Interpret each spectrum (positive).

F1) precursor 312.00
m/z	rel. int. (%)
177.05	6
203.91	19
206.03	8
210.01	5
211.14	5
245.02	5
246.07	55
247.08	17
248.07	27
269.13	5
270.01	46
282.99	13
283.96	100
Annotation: Reads as inorganic or metal-containing ion. This scan alone may not settle the call. Observed at 4.6 min. Collision energy 35.

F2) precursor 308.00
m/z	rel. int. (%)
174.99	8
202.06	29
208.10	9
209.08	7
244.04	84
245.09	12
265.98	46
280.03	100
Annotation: Reads as inorganic or metal-containing ion. This scan alone may not settle the call. Observed at 0.4 min. Collision energy 35.

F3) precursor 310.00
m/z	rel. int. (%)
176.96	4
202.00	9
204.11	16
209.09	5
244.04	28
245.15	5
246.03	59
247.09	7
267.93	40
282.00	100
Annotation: Reads as inorganic or metal-containing ion. This scan alone may not settle the call. Observed at 1.8 min. Collision energy 35.

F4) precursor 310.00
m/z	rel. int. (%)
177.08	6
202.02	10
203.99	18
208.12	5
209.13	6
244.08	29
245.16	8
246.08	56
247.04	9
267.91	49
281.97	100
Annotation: Reads as inorganic or metal-containing ion. This scan alone may not settle the call. Observed at 0.8 min. Collision energy 35.

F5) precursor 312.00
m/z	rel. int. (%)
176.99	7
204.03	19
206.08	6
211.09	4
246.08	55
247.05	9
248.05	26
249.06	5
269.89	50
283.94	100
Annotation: Reads as inorganic or metal-containing ion. This scan alone may not settle the call. Observed at 3.6 min. Collision energy 35.

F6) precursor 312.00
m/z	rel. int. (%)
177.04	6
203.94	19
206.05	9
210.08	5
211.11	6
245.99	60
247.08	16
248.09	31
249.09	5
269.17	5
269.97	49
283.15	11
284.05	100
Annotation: Reads as inorganic or metal-containing ion. This scan alone may not settle the call. Observed at 5.3 min. Collision energy 35.

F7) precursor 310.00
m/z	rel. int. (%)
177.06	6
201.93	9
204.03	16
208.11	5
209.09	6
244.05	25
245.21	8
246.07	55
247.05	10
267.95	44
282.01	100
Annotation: Reads as inorganic or metal-containing ion. This scan alone may not settle the call. Observed at 5.3 min. Collision energy 35.

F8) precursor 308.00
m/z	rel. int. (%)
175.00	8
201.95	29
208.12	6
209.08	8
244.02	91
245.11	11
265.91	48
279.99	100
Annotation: Reads as inorganic or metal-containing ion. This scan alone may not settle the call. Observed at 4.2 min. Collision energy 35.

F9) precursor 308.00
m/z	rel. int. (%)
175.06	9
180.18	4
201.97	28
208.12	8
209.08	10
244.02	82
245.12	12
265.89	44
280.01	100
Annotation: Reads as inorganic or metal-containing ion. This scan alone may not settle the call. Observed at 5.3 min. Collision energy 35.

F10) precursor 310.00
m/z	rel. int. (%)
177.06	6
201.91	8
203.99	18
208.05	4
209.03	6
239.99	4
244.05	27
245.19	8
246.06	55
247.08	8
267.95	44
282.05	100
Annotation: Reads as inorganic or metal-containing ion. This scan alone may not settle the call. Observed at 2.8 min. Collision energy 35.

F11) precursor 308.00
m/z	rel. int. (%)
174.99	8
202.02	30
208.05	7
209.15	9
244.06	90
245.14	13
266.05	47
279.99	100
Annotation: Reads as inorganic or metal-containing ion. This scan alone may not settle the call. Observed at 3.2 min. Collision energy 35.

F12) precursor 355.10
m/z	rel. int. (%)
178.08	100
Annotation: Tentatively 2-amino-3-prop-2-enylsulfinylpropanoic acid, C=CC[S+]([O-])CC(N)C(=O)O (C6H11NO3S, [2M+H]+). Another ion of the same compound would help confirm this. Observed at 7.0 min. Collision energy 35.

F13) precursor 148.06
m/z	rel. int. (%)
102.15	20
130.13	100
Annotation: Best ion formula, uncertain: C5H10NO4+. This scan alone may not settle the call. Observed at 6.2 min. Collision energy 35.

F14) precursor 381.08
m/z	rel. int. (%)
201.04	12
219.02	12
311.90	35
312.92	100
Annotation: Reads as inorganic or metal-containing ion. This scan alone may not settle the call. Observed at 6.7 min. Collision energy 35.

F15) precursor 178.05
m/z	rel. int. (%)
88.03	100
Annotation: Best ion formula, uncertain: C6H12NO3S+. This scan alone may not settle the call. Observed at 6.9 min. Collision energy 35.

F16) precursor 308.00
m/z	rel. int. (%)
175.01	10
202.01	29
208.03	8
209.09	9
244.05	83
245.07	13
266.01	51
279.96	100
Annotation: Reads as inorganic or metal-containing ion. This scan alone may not settle the call. Observed at 0.9 min. Collision energy 35.

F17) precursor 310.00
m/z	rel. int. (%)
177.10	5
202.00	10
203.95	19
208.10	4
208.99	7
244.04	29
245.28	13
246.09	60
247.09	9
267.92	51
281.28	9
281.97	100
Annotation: Reads as inorganic or metal-containing ion. This scan alone may not settle the call. Observed at 4.2 min. Collision energy 35.

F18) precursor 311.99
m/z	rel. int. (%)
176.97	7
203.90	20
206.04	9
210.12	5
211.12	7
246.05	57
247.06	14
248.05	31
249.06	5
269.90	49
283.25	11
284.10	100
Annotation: Reads as inorganic or metal-containing ion. This scan alone may not settle the call. Observed at 0.8 min. Collision energy 35.

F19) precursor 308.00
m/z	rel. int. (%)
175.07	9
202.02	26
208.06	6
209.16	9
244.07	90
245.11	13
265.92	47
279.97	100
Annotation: Reads as inorganic or metal-containing ion. This scan alone may not settle the call. Observed at 4.9 min. Collision energy 35.

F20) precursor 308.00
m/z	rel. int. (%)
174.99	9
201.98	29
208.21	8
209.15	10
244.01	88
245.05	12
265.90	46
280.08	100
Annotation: Reads as inorganic or metal-containing ion. This scan alone may not settle the call. Observed at 5.9 min. Collision energy 35.

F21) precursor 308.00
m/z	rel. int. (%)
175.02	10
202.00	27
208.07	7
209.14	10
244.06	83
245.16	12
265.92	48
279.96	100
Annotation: Reads as inorganic or metal-containing ion. This scan alone may not settle the call. Observed at 1.8 min. Collision energy 35.

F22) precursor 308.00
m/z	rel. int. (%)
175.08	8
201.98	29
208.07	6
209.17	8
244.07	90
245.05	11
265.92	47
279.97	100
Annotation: Reads as inorganic or metal-containing ion. This scan alone may not settle the call. Observed at 3.7 min. Collision energy 35.

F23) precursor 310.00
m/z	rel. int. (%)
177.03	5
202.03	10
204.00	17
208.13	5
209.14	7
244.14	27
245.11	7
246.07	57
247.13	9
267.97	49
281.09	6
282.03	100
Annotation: Reads as inorganic or metal-containing ion. This scan alone may not settle the call. Observed at 2.2 min. Collision energy 35.

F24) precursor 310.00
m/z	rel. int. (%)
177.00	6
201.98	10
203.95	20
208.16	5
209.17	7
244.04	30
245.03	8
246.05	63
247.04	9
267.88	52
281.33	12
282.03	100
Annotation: Reads as inorganic or metal-containing ion. This scan alone may not settle the call. Observed at 3.6 min. Collision energy 35.

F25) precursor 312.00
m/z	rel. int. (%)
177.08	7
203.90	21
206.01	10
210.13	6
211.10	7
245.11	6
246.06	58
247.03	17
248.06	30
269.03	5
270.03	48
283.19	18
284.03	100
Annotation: Reads as metal adduct ion. This scan alone may not settle the call. Observed at 1.8 min. Collision energy 35.

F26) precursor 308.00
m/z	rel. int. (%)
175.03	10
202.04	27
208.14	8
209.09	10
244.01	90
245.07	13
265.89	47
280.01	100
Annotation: Reads as inorganic or metal-containing ion. This scan alone may not settle the call. Observed at 2.8 min. Collision energy 35.

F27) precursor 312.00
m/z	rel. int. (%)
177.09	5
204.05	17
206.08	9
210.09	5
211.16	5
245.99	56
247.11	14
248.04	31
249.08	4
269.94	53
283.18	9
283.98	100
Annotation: Reads as inorganic or metal-containing ion. This scan alone may not settle the call. Observed at 0.4 min. Collision energy 35.

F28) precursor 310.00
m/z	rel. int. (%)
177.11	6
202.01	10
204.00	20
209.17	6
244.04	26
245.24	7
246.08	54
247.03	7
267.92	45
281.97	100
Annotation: Reads as inorganic or metal-containing ion. This scan alone may not settle the call. Observed at 0.4 min. Collision energy 35.

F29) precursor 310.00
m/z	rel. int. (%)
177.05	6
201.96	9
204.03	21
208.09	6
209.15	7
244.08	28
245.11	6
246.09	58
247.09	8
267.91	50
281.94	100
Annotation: Reads as inorganic or metal-containing ion. Observed at 3.2 min. Collision energy 35.

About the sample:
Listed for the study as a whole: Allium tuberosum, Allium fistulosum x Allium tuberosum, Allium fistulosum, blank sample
Mass spectrometer: LTQ-FT (Thermo Fisher Scientific)
Sample metadata: tissue: leaf; cultivar: Kinumidori; organism: Allium tuberosum
Study: Comaparaive metabolite analysis of three Allium species
